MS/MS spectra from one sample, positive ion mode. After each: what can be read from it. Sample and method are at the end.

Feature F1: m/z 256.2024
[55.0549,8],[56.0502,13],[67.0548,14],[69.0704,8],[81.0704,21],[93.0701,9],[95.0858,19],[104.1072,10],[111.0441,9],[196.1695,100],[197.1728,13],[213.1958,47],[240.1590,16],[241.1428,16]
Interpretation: Formula candidates: C13H26N3O2+ (score 0.66, explains 78%). Assuming C13H26N3O2+: peaks explained: 213.1958 C12H25N2O+, 196.1695 C12H22NO+, 111.0441 C6H7O2+, 104.1072 C5H14NO+, 95.0858 C7H11+, 93.0701 C7H9+, 81.0704 C6H9+, 69.0704 C5H9+, 67.0548 C5H7+, 56.0502 C3H6N+, 55.0549 C4H7+. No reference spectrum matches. Elutes at 2.4 min.

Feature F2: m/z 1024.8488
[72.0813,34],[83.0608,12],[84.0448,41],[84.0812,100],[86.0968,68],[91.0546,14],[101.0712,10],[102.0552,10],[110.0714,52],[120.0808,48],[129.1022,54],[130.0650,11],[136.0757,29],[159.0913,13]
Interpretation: Low-mass fragments fit 159.0913 C10H11N2+, 130.0650 C9H8N+, 120.0808 C8H10N+, 110.0714 C5H8N3+, 102.0552 C4H8NO2+, 101.0712 C4H9N2O+, 91.0546 C7H7+, 86.0968 C5H12N+, 84.0812 C5H10N+, 84.0448 C4H6NO+, 83.0608 C4H7N2+, 72.0813 C4H10N+. Formula: undetermined. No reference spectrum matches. Elutes at 2.6 min.

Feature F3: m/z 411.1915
[72.0813,6] [C4H10N+],[89.0390,5] [C7H5+],[117.0336,16] [C8H5O+],[119.0493,10] [C8H7O+],[145.0283,54] [C9H5O2+],[147.0439,53] [C9H7O2+ coumaroyl acylium],[148.0470,5],[149.0596,6] [C9H9O2+],[177.0544,100] [C10H9O3+ feruloyl acylium],[178.0578,10],[218.1172,5] [C13H16NO2+],[235.1437,27] [C13H19N2O2+],[265.1541,25] [C14H21N2O3+],[411.1909,9] [precursor]
Interpretation: Likely COc1cc(C=CC(=O)NCCCCNC(=O)C=Cc2ccc(O)cc2)ccc1O (C23H26N2O5, [M+H]+). Class: Cinnamic acids and derivatives. (p = 0.73). Elutes at 2.5 min.
Ranked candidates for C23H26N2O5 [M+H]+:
- COc1cc(C=CC(=O)NCCCCNC(=O)C=Cc2ccc(O)cc2)ccc1O: 0.73
- Coumaroyl feruloylputrescine, COc1cc(C=CC(=O)N(CCCCN)C(=O)C=Cc2ccc(O)cc2)ccc1O: 0.04
- not listed: 0.23

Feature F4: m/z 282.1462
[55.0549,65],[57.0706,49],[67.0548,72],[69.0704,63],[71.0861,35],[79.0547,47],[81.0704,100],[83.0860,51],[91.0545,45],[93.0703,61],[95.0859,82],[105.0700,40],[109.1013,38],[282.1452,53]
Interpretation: Low-mass fragments fit 109.1013 C8H13+, 105.0700 C8H9+, 95.0859 C7H11+, 93.0703 C7H9+, 91.0545 C7H7+, 83.0860 C6H11+, 81.0704 C6H9+, 79.0547 C6H7+, 71.0861 C5H11+, 69.0704 C5H9+, 67.0548 C5H7+, 57.0706 C4H9+, 55.0549 C4H7+. Formula candidates: C11H25NO5P+ (score 0.24, explains 88%). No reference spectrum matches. Elutes at 2.6 min.

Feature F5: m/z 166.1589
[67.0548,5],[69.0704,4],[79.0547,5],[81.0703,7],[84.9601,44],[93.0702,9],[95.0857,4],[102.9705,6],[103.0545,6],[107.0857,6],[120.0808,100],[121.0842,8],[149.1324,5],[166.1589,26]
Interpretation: Ion formula probably C11H20N+. Some main peaks are unassigned, so the spectrum may be mixed. Elutes at 2.5 min.

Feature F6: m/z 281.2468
[55.0549,44] [C4H7+],[57.0706,31] [C4H9+],[67.0548,94] [C5H7+],[68.0582,26],[69.0704,60] [C5H9+],[81.0703,100] [C6H9+],[82.0736,29],[83.0860,47] [C6H11+],[93.0702,25] [C7H9+],[95.0859,86] [C7H11+],[96.0892,26],[97.1015,38] [C7H13+],[109.1013,34] [C8H13+],[263.2360,22]
Interpretation: Ion formula C18H33O2+; adduct and structure open. Class: Fatty Acyls. (p = 1.00). Elutes at 3.0 min.

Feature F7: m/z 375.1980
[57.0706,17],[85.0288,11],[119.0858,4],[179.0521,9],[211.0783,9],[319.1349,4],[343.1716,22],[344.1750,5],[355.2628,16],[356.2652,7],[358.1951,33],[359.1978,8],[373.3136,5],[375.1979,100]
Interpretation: Likely iron adduct ion: FeC18H38NOCl+. (p = 0.62). Elutes at 2.9 min.

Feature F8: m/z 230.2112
[55.0549,66] [C4H7+],[57.0706,36] [C4H9+],[67.0548,35] [C5H7+],[69.0704,100] [C5H9+],[81.0703,50] [C6H9+],[83.0860,63] [C6H11+],[93.0702,32] [C7H9+],[95.0858,53] [C7H11+],[97.1015,52] [C7H13+],[121.1012,35] [C9H13+],[177.1636,73] [C13H21+ (loss of 2 H2O + NH3)],[195.1743,57] [C13H23O+ (loss of H2O + NH3)],[212.1644,73],[212.2000,33]
Interpretation: Likely formula C13H27NO2 ([M+H]+, ion C13H28NO2+). (p = 0.81). Elutes at 2.6 min.
Ranked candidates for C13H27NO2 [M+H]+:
- NC(=O)CCCCCCCCCCCCO (in silico): 0.07
- 13-amino-tridecanoic acid, NCCCCCCCCCCCCC(=O)O: 0.05
- 12-aminotridecanoic acid, CC(N)CCCCCCCCCCC(=O)O: 0.05
- not listed: 0.83

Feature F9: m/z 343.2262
[57.0706,16] [C4H9+],[67.0548,27] [C5H7+],[79.0548,16] [C6H7+],[81.0703,21] [C6H9+],[85.0288,85] [C4H5O2+],[91.0546,20] [C7H7+],[93.0702,17] [C7H9+],[95.0858,22] [C7H11+],[105.0701,15] [C8H9+],[109.1014,16] [C8H13+],[131.0856,14] [C10H11+],[240.2318,100],[241.2353,17],[343.2258,17] [precursor]
Interpretation: Ion formula C22H31O3+; adduct and structure open. (p = 0.99). Elutes at 2.7 min.

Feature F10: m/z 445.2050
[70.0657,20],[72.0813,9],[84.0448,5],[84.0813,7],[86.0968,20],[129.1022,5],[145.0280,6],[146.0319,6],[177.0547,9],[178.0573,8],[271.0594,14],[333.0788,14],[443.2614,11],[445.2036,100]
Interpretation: Low-mass fragments fit 86.0968 C5H12N+, 84.0813 C5H10N+, 84.0448 C4H6NO+, 72.0813 C4H10N+, 70.0657 C4H8N+. Formula: undetermined. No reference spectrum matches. Elutes at 2.5 min.

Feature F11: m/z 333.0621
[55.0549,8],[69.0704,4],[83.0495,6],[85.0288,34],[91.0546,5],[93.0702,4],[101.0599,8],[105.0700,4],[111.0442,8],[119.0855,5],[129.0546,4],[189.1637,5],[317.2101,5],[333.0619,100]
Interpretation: Low-mass fragments fit 119.0855 C9H11+, 111.0442 C6H7O2+, 105.0700 C8H9+, 101.0599 C5H9O2+, 93.0702 C7H9+, 91.0546 C7H7+, 85.0288 C4H5O2+, 83.0495 C5H7O+, 69.0704 C5H9+, 55.0549 C4H7+. Formula: undetermined. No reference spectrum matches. Elutes at 2.5 min.

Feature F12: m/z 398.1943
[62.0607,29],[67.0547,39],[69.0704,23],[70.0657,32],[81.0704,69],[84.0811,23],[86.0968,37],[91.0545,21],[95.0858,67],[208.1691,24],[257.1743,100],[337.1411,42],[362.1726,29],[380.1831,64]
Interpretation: Low-mass fragments fit 95.0858 C7H11+, 91.0545 C7H7+, 86.0968 C5H12N+, 84.0811 C5H10N+, 81.0704 C6H9+, 70.0657 C4H8N+, 69.0704 C5H9+, 67.0547 C5H7+, 62.0607 C2H8NO+. Formula candidates: C16H33NO8P+ (score 0.32, explains 92%). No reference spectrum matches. Elutes at 2.5 min.

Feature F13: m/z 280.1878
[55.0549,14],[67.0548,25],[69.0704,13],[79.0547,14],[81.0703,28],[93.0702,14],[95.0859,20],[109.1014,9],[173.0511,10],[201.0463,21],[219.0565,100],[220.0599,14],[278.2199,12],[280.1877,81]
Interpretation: Low-mass fragments fit 109.1014 C8H13+, 95.0859 C7H11+, 81.0703 C6H9+, 79.0547 C6H7+, 69.0704 C5H9+, 67.0548 C5H7+, 55.0549 C4H7+. Formula: undetermined. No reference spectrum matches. Elutes at 2.8 min.

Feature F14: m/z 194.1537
[67.0548,23] [C5H7+],[79.0547,22] [C6H7+],[81.0703,32] [C6H9+],[91.0545,23] [C7H7+],[93.0702,28] [C7H9+],[105.0701,29] [C8H9+ (loss of C4H11NO)],[107.0857,16] [C8H11+ (loss of C4H9NO)],[107.9600,100],[109.9588,72],[133.1011,41] [C10H13+ (loss of C2H7NO)],[135.0440,20],[151.9494,24],[153.9482,18],[166.1588,28] [C11H20N+ (loss of CO)]
Interpretation: Ion formula probably C12H20NO+. (p = 0.73). Elutes at 2.6 min.

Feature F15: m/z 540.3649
[60.0814,13] [C3H10N+],[67.0548,3],[71.0735,5],[81.0703,3],[86.0968,39] [C5H12N+],[95.0858,3],[98.9844,3],[104.1072,100] [C5H14NO+],[105.1105,3],[124.9998,18] [C2H6O4P+],[146.9815,6],[184.0732,51] [C5H15NO4P+],[483.2473,14],[540.3665,14] [precursor]
Interpretation: Likely formula C26H54NO8P ([M+H]+, ion C26H55NO8P+). Class: Glycerophospholipids. (p = 0.94). Elutes at 3.0 min.

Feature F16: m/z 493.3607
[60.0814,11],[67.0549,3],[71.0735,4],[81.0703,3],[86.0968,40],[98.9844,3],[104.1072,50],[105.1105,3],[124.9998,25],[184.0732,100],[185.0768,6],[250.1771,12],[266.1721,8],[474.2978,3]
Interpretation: Low-mass fragments fit 104.1072 C5H14NO+, 86.0968 C5H12N+, 60.0814 C3H10N+. Formula candidates: C26H50N2NaO5+ (score 0.09, explains 86%). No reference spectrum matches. Elutes at 2.8 min.

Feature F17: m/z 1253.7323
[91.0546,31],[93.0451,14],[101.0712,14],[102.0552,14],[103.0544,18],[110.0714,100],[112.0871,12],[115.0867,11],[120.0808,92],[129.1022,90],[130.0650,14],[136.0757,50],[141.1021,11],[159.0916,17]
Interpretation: Low-mass fragments fit 159.0916 C10H11N2+, 130.0650 C9H8N+, 120.0808 C8H10N+, 115.0867 C5H11N2O+, 112.0871 C5H10N3+, 110.0714 C5H8N3+, 103.0544 C8H7+, 102.0552 C4H8NO2+, 101.0712 C4H9N2O+, 93.0451 C5H5N2+, 91.0546 C7H7+. Formula: undetermined. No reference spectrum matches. Elutes at 2.5 min.

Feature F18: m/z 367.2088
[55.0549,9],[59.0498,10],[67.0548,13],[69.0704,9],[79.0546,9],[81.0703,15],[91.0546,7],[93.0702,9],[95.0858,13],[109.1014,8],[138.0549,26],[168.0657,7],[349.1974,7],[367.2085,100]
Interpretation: Low-mass fragments fit 109.1014 C8H13+, 95.0858 C7H11+, 93.0702 C7H9+, 91.0546 C7H7+, 81.0703 C6H9+, 79.0546 C6H7+, 69.0704 C5H9+, 67.0548 C5H7+, 59.0498 C3H7O+, 55.0549 C4H7+. Formula: undetermined. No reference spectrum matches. Elutes at 2.6 min.

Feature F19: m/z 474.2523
[67.0548,10] [C5H7+],[79.0547,8] [C6H7+],[81.0704,10] [C6H9+],[86.0062,9] [C3H4NS+],[86.0968,18] [C5H12N+],[91.0545,9] [C7H7+],[104.1072,22] [C5H14NO+],[105.0699,7] [C8H9+],[132.0113,31] [C4H6NO2S+],[148.0424,21] [C5H10NO2S+],[184.0733,25] [C9H12O4+•],[271.0594,100],[272.0630,8],[438.2287,8]
Interpretation: Likely formula C23H39NO7S ([M+H]+, ion C23H40NO7S+). This scan alone may not settle the call. (p = 0.77). Elutes at 2.5 min.

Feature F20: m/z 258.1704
[67.0548,38] [C5H7+],[79.0547,24] [C6H7+],[81.0703,55] [C6H9+],[83.0496,32] [C5H7O+],[93.0702,31] [C7H9+],[95.0858,47] [C7H11+],[97.0651,25] [C6H9O+],[104.1072,54],[111.0442,62] [C6H7O2+],[167.1427,46] [C11H19O+ (loss of C2H5NO3)],[196.1694,67] [C12H22NO+ (loss of CH2O3)],[223.1322,42],[240.1588,85] [C13H22NO3+ (loss of H2O)],[241.1426,100]
Interpretation: Ion formula C13H24NO4+; adduct and structure open. (p = 1.00). Elutes at 2.4 min.

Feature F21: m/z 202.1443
[55.0550,19] [C4H7+],[60.0451,41] [C2H6NO+],[67.0548,18] [C5H7+],[69.0704,23] [C5H9+],[79.0546,14] [C6H7+],[81.0703,23] [C6H9+],[85.0287,26] [C4H5O2+],[86.0968,22] [C5H12N+],[91.0545,14] [C7H7+],[93.0702,15] [C7H9+],[95.0859,18] [C7H11+],[121.1010,18] [C9H13+ (loss of CH7NO3)],[174.0911,100],[184.1330,56] [C10H18NO2+ (loss of H2O)]
Interpretation: Ion formula probably C10H20NO3+. (p = 0.90). Elutes at 2.4 min.

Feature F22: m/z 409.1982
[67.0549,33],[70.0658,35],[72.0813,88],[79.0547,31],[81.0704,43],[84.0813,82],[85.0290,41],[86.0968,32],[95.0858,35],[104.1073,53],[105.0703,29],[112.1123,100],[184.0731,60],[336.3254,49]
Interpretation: Low-mass fragments fit 112.1123 C7H14N+, 105.0703 C8H9+, 104.1073 C5H14NO+, 95.0858 C7H11+, 86.0968 C5H12N+, 85.0290 C4H5O2+, 84.0813 C5H10N+, 81.0704 C6H9+, 79.0547 C6H7+, 72.0813 C4H10N+, 70.0658 C4H8N+, 67.0549 C5H7+. Formula candidates: C20H29N2O7+ (score 0.10, explains 86%). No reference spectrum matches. Elutes at 2.6 min.

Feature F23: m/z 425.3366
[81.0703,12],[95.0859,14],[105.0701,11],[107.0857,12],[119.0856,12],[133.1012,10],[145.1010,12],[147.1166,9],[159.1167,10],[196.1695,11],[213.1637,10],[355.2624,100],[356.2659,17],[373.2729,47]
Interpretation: Ion formula C24H45N2O4+; adduct and structure open. This scan alone may not settle the call. Elutes at 2.7 min.

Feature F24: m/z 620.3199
[67.0548,27] [C5H7+],[70.0657,57] [C4H8N+],[72.0813,27] [C4H10N+],[81.0704,22] [C6H9+],[84.0448,38] [C4H6NO+],[84.0812,47] [C5H10N+],[86.0968,54] [C5H12N+],[110.0714,24] [C5H8N3+],[137.0960,24] [C9H13O+],[184.0732,23] [C9H12O4+•],[333.1471,35] [C14H25N2O5S+],[455.2566,100],[456.2589,25],[462.1896,22] [C19H32N3O8S+]
Interpretation: Ion formula probably C28H50N3O10S+. Another ion of the same compound would help confirm this. (p = 0.54). Elutes at 2.5 min.

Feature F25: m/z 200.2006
[55.0549,5] [C4H7+],[57.0706,15] [C4H9+],[69.0704,10] [C5H9+],[70.0658,4] [C4H8N+],[71.0860,6] [C5H11+],[74.0605,5] [C3H8NO+],[81.0704,4] [C6H9+],[88.0760,18] [C4H10NO+],[95.0858,4] [C7H11+],[102.0916,10] [C5H12NO+ (loss of C7H14)],[131.0857,3],[145.1008,5],[157.1010,5],[200.2007,100] [precursor]
Interpretation: Likely formula C12H25NO ([M+H]+, ion C12H26NO+). (p = 0.87). Elutes at 2.9 min.
Ranked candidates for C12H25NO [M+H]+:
- Dodecanamide, CCCCCCCCCCCC(N)=O: 0.27
- not listed: 0.73

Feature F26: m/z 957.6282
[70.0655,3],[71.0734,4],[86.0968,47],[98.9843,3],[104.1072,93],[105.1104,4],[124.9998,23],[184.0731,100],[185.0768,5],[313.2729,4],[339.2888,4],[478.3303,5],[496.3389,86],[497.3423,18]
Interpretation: Low-mass fragments fit 104.1072 C5H14NO+, 86.0968 C5H12N+. Formula: undetermined. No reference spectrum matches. Elutes at 2.9 min.

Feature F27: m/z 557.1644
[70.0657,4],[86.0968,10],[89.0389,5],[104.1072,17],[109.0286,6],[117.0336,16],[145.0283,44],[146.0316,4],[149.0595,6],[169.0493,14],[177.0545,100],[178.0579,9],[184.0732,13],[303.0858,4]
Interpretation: Low-mass fragments fit 109.0286 C6H5O2+, 104.1072 C5H14NO+, 86.0968 C5H12N+. Formula: undetermined. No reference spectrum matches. Elutes at 2.7 min.

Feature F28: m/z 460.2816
[67.0549,36] [C5H7+],[69.0704,13] [C5H9+],[79.0548,22] [C6H7+],[81.0704,32] [C6H9+],[84.0813,16] [C5H10N+],[93.0702,21] [C7H9+],[95.0859,30] [C7H11+],[98.9844,17] [H4O4P+],[105.0701,16] [C8H9+],[107.0856,16] [C8H11+],[288.2679,32] [C20H34N+],[306.2784,52] [C20H36NO+],[442.2708,44] [C23H41NO5P+ (loss of H2O)],[460.2816,100] [precursor]
Interpretation: Probably LPE O-18:4, C23H42NO6P, as [M+H]+. (p = 0.81). Elutes at 2.9 min.

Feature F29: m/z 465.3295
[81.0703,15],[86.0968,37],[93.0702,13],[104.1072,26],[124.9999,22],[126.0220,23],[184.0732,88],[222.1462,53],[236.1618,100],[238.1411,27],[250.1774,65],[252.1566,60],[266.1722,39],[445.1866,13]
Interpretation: Low-mass fragments fit 104.1072 C5H14NO+, 93.0702 C7H9+, 86.0968 C5H12N+, 81.0703 C6H9+. Formula: undetermined. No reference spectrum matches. Elutes at 2.7 min.

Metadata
Species: Mus musculus
Acquired on: Q Exactive Plus
This injection: treatment: infected, vehicle (water); strain: C3H/HeJ; health: acute Chagas disease; time: 17 days after infection; method: C8 column, positive mode, Q Exactive Plus; material: oesophagus
Project: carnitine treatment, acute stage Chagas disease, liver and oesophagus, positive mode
